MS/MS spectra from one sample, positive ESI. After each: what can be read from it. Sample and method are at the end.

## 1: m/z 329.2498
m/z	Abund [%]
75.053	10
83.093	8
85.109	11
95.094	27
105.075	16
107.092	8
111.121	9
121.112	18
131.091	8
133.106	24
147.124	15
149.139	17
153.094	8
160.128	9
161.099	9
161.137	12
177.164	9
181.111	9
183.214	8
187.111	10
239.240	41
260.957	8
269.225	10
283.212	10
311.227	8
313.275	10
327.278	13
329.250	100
Composition C22H33O2+; not identified further. This scan alone may not settle the call. Much of the strong signal is not assigned to this ion. Elutes at 7.0 min.

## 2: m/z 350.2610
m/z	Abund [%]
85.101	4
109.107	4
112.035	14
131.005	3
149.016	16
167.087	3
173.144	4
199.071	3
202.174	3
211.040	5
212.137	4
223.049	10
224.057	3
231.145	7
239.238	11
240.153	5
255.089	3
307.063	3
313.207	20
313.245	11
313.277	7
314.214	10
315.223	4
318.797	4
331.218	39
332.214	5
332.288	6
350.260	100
Losses from the precursor: H2O + NH3 to 315.223. By mass alone: 85.101 C6H13+. No formula scored well. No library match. Elutes at 7.0 min.

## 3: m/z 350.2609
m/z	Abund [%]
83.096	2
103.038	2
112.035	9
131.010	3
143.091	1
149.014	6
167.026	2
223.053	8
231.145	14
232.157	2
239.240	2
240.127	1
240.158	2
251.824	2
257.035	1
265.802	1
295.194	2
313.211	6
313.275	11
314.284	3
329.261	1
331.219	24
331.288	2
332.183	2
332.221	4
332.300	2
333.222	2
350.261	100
Losses from the precursor: HCl to 314.284. By mass alone: 103.038 C4H7O3+. No formula scored well. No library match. Elutes at 7.0 min.

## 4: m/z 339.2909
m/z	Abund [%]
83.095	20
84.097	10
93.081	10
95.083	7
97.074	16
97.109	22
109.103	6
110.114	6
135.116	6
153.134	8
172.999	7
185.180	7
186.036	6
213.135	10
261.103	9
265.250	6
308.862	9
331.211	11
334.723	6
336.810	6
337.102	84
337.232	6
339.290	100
Composition C21H39O3+; not identified further. This scan alone may not settle the call. Much of the strong signal is not assigned to this ion. Elutes at 7.1 min.

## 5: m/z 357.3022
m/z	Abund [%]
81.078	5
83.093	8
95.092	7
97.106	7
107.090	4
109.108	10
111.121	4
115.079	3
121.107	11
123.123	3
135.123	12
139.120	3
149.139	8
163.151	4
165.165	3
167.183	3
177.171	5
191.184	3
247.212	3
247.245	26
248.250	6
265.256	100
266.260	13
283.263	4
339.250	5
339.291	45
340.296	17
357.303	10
Likely formula C21H40O4 ([M+H]+, ion C21H41O4+). Much of the strong signal is not assigned to this ion. Elutes at 7.1 min.

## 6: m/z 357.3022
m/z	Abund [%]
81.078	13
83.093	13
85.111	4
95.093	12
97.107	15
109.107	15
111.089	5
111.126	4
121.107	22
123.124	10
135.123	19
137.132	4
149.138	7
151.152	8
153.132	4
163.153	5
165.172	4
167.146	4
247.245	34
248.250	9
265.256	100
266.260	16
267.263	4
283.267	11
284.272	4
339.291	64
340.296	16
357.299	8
Composition C21H41O4+; not identified further. Much of the strong signal is not assigned to this ion. Elutes at 7.1 min.

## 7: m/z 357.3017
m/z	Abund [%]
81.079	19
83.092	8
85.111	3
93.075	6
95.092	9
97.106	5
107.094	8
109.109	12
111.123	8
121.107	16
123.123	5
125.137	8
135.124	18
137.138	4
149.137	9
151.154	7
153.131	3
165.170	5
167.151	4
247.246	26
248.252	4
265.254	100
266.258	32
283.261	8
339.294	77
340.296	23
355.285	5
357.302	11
Likely formula C21H40O4 ([M+H]+, ion C21H41O4+). Elutes at 7.1 min.

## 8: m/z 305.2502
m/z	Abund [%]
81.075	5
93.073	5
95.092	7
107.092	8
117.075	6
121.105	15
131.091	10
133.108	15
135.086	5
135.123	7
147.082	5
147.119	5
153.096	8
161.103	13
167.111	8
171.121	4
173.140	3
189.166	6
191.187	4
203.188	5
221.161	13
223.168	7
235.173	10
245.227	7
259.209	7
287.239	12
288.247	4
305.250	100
Composition C20H33O2+; not identified further. This scan alone may not settle the call. Elutes at 7.1 min.

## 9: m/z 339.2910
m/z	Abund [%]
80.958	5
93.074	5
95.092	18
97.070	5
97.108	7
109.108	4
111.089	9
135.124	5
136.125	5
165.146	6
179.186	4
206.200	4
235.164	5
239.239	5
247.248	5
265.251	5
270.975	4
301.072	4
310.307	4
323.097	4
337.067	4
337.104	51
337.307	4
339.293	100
Composition C21H39O3+; not identified further. This scan alone may not settle the call. Elutes at 7.1 min.

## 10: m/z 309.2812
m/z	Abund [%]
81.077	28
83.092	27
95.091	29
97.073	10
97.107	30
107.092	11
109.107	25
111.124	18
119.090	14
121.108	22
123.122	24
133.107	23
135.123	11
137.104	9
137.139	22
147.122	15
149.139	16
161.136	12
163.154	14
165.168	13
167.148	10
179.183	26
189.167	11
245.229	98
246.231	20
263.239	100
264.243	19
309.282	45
Probably FA 18:2 ethyl ester, C20H36O2, as [M+H]+. Much of the strong signal is not assigned to this ion. Elutes at 7.1 min.

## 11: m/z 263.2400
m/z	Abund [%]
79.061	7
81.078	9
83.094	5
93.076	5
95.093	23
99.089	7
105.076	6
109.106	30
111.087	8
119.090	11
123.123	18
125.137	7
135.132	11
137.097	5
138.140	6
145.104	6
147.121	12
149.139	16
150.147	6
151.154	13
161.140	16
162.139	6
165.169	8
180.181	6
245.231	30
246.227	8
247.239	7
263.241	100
Losses from the precursor: H2O to 245.231. By mass alone: 137.097 C9H13O+. No formula scored well. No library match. Elutes at 7.1 min.

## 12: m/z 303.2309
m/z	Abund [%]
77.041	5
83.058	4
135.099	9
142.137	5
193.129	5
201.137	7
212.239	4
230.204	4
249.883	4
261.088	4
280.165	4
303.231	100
Best ion formula, uncertain: C20H31O2+. This scan alone may not settle the call. Elutes at 7.1 min.

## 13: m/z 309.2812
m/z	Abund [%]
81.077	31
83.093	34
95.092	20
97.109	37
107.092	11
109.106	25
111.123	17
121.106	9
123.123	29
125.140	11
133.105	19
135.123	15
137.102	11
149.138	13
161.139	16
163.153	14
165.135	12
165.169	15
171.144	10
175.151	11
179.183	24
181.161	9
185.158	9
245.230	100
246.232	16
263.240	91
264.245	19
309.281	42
Best ion formula, uncertain: C20H37O2+. This scan alone may not settle the call. Much of the strong signal is not assigned to this ion. Elutes at 7.1 min.

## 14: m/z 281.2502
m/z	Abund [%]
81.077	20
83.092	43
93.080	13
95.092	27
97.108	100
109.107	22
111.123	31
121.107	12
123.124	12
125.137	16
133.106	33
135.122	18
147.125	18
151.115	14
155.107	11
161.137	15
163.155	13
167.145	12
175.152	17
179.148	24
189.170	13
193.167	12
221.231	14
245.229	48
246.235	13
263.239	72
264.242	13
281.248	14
Best ion formula, uncertain: C18H33O2+. This scan alone may not settle the call. Much of the strong signal is not assigned to this ion. Elutes at 7.2 min.

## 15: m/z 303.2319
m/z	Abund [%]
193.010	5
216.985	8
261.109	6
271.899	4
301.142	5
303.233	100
Best ion formula, uncertain: C20H31O2+. Elutes at 7.2 min.

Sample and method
Organism or sample type: Homo sapiens
Acquired on: impact
Study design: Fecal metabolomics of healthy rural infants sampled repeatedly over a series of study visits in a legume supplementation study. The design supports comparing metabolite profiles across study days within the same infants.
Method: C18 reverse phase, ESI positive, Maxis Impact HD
Time: day 6
Material: feces
Extract: ethanol-water (9:1)
Clinical group: healthy
Title: Malawi Legume Study
Keywords: Stool, metabolomics
Accession: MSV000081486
